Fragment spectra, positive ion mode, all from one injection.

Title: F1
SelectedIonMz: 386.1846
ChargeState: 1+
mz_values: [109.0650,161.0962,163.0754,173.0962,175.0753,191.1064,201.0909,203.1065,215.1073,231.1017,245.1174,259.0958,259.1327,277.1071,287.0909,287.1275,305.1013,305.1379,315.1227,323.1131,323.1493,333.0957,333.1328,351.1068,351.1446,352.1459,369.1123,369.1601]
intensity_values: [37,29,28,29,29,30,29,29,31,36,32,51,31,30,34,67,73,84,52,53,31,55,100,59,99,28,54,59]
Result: Reads as calcium adduct ion (CaC17H32NO6+). Confidence 0.66. RT = 232 s

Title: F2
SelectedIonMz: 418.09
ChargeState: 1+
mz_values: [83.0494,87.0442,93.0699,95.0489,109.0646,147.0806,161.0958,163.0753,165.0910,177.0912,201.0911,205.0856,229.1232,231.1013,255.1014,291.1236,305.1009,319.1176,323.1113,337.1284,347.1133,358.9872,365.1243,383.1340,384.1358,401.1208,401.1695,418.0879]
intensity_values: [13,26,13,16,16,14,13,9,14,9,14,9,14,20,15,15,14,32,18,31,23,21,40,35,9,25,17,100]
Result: Fragments with one fitting formula: 93.0699 C7H9+, 87.0442 C4H7O2+. RT = 221 s

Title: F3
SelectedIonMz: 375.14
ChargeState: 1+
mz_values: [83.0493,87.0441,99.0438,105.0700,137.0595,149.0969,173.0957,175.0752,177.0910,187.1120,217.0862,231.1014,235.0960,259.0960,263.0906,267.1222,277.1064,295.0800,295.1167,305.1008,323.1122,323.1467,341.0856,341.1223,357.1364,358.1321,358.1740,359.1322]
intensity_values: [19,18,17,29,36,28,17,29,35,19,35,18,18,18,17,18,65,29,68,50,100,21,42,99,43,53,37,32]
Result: Fragments with one fitting formula: 149.0969 C10H13O+, 105.0700 C8H9+, 87.0441 C4H7O2+. RT = 209 s

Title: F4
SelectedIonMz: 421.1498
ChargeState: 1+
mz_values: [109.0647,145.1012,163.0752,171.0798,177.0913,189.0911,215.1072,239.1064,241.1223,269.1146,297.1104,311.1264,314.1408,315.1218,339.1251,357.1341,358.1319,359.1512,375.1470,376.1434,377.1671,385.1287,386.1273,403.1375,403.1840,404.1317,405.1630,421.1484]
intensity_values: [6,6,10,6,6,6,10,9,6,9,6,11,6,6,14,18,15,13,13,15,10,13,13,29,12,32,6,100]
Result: Fragments with one fitting formula: 145.1012 C11H13+. RT = 237 s

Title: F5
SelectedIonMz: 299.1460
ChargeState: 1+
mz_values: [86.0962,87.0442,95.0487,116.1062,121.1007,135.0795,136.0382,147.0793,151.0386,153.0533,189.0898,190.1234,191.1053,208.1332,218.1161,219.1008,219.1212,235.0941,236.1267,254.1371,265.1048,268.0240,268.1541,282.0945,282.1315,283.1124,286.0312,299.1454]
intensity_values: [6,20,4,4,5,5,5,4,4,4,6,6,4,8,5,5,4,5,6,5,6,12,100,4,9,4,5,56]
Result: Fragments with one fitting formula: 87.0442 C4H7O2+, 86.0962 C5H12N+. RT = 220 s

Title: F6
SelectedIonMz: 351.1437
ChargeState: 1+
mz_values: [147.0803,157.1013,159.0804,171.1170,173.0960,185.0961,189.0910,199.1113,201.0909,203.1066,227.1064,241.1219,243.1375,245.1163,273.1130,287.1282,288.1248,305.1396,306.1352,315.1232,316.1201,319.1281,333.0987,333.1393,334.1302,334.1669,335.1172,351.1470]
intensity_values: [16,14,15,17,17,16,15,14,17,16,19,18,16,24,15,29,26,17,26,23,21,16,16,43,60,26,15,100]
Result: Fragments with one fitting formula: 171.1170 C13H15+, 157.1013 C12H13+. RT = 225 s

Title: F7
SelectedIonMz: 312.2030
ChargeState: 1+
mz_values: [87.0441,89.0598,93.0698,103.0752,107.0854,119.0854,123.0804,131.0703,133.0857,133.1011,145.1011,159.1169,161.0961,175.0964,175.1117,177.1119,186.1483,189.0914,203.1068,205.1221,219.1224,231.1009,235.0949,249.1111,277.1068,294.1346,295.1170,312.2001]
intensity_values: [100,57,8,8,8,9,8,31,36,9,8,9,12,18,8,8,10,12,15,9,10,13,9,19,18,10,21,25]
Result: Fragments with one fitting formula: 159.1169 C12H15+, 145.1011 C11H13+, 133.1011 C10H13+, 119.0854 C9H11+, 107.0854 C8H11+, 93.0698 C7H9+, 89.0598 C4H9O2+, 87.0441 C4H7O2+. Possible markers: 89.0598 (polyethylene glycol unit). RT = 235 s

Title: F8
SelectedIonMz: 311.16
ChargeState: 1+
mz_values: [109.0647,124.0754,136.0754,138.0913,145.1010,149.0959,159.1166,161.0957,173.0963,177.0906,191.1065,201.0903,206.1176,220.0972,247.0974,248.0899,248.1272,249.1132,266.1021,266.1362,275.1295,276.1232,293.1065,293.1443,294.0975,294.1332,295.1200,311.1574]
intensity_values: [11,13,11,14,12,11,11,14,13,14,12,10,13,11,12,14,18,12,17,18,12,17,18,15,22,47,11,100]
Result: Fragments with one fitting formula: 159.1166 C12H15+, 145.1010 C11H13+. RT = 205 s

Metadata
Source given for the study: environmental samples
MS platform: Q Exactive
Preparation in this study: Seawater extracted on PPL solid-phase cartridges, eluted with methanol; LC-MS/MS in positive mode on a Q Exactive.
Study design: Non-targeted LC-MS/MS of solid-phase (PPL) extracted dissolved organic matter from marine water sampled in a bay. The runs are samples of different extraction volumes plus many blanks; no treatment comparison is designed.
Material: seawater dissolved organic matter
Extract: PPL solid-phase extraction
Method: positive mode
Data set: Marine DOM Hawaii K-Bay Survey
Keywords: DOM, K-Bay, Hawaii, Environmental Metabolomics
